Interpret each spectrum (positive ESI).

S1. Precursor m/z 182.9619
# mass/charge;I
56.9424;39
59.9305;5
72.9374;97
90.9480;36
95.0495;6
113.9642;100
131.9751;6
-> Likely inorganic or metal-containing ion. It comes off at 5.0 min.

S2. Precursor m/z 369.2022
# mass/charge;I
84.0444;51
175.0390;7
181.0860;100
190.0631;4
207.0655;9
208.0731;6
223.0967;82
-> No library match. Tentative formulas, best first: C18H29N2O6+ (92% of fragment height). If right, neutral C18H28N2O6, [M+H]+. Under C18H29N2O6+: main product ions: 223.0967 C12H15O4+, 207.0655 C11H11O4+, 181.0860 C10H13O3+, 175.0390 C10H7O3+, 84.0444 C4H6NO+. It comes off at 5.2 min.

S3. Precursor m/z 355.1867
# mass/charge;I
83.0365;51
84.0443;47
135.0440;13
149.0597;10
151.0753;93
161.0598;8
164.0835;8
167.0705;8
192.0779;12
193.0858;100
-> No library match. Tentative formulas, best first: C17H27N2O6+ (91% of fragment height). If right, neutral C17H26N2O6, [M+H]+. Under C17H27N2O6+: peaks explained: 193.0858 C11H13O3+, 167.0705 C9H11O3+, 161.0598 C10H9O2+, 151.0753 C9H11O2+, 149.0597 C9H9O2+, 135.0440 C8H7O2+, 84.0443 C4H6NO+. It comes off at 5.2 min.

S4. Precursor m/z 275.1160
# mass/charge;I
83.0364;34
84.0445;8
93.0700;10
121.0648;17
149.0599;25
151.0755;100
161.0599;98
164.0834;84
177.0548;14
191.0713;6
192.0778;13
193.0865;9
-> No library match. Tentative formulas, best first: C11H20N2O4P+ (93% of fragment height). Small ions: 151.0755 C9H11O2+, 121.0648 C8H9O+, 93.0700 C7H9+, 84.0445 C4H6NO+. It comes off at 5.2 min.

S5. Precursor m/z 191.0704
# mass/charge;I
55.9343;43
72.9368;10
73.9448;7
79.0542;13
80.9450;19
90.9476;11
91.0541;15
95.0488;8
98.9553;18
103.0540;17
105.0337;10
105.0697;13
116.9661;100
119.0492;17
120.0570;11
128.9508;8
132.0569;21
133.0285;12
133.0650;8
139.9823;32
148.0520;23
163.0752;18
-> Tentative composition C11H11O3+. Much of the strong signal is not assigned to this ion. It comes off at 5.3 min.

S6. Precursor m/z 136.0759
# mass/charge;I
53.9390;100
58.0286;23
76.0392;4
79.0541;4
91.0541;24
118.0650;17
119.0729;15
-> Composition C8H10NO+; not identified further. Much of the strong signal is not assigned to this ion. It comes off at 5.3 min.

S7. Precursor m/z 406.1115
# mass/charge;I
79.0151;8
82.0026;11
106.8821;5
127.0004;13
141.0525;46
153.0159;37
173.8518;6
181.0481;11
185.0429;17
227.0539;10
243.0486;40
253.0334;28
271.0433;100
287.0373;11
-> Composition C17H21NNaO9+; not identified further. Another ion of the same compound would help confirm this. It comes off at 5.3 min.

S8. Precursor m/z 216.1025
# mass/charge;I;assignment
56.0494;10;C3H6N+
84.0443;100;C4H6NO+
105.0698;24;C8H9+
-> C13H14NO2+; most likely C13H13NO2 as [M+H]+. No structure assigned. It comes off at 5.4 min.

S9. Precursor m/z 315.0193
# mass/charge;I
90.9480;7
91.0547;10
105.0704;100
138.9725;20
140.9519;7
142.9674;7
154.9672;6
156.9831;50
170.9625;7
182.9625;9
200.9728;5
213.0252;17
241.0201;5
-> Likely inorganic or metal-containing ion. It comes off at 5.5 min.

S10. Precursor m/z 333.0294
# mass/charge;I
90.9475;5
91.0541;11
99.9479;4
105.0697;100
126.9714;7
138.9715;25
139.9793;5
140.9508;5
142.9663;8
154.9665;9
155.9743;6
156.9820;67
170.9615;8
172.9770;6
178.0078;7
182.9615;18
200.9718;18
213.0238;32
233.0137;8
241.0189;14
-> Likely inorganic or metal-containing ion. It comes off at 5.6 min.

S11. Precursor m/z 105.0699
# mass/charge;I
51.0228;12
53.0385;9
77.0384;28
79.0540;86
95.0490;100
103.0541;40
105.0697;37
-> Composition C8H9+; not identified further. It comes off at 5.6 min.

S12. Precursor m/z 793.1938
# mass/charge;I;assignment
143.0312;6;C4H8NaO4+
177.0552;8;C10H9O3+
306.0513;14;C18H10O5+•
335.0530;60;C17H12NaO6+
346.0459;19;
361.0906;40;C18H17O8+
365.0644;59;C20H13O7+
365.1474;6;
377.0608;8;
379.1013;46;C18H19O9+
389.0602;9;
419.0772;12;C23H15O8+
436.0804;7;
437.0862;33;C23H17O9+
448.0095;8;
455.0964;100;C23H19O10+
673.1542;96;
685.1531;17;
703.1727;14;
775.1849;16;C37H36NaO17+
779.0540;7;
793.1967;58;C37H38NaO18+ precursor
-> Tentative composition C37H38NaO18+. It comes off at 5.6 min.

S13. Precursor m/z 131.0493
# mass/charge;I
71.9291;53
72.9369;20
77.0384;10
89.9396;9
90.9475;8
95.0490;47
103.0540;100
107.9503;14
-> Composition C9H7O+; not identified further. It comes off at 5.6 min.

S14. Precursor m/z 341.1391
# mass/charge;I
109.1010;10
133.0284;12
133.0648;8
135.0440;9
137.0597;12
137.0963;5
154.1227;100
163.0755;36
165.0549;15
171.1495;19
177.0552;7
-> Tentative composition C20H21O5+. A better scan would help confirm this. Much of the strong signal is not assigned to this ion. It comes off at 5.7 min.

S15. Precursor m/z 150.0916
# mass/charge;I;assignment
55.9344;9;
67.9347;28;
72.9371;5;
79.0541;5;C6H7+
91.0541;100;C7H7+
95.0491;4;C6H7O+
105.0698;88;C8H9+
-> C9H12NO+; most likely C9H13NO2 as [M+H-H2O]+. No structure assigned. A better scan would help confirm this. It comes off at 5.7 min.

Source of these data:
Source: Piper
Acquired on: Orbitrap ID-X
Preparation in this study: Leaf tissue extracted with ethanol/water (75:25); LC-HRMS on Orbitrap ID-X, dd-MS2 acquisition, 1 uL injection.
Study design: Twenty-seven Piper species were profiled by untargeted LC-HRMS to survey their chemistry, especially alkaloids. Leaf extracts were analysed in data-dependent acquisition mode. Each run is a different species.
Material: leaf
Method: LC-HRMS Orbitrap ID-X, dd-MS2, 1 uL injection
Extract: ethanol/water 75:25
Study: Piper Plants LC-HRMS Screening
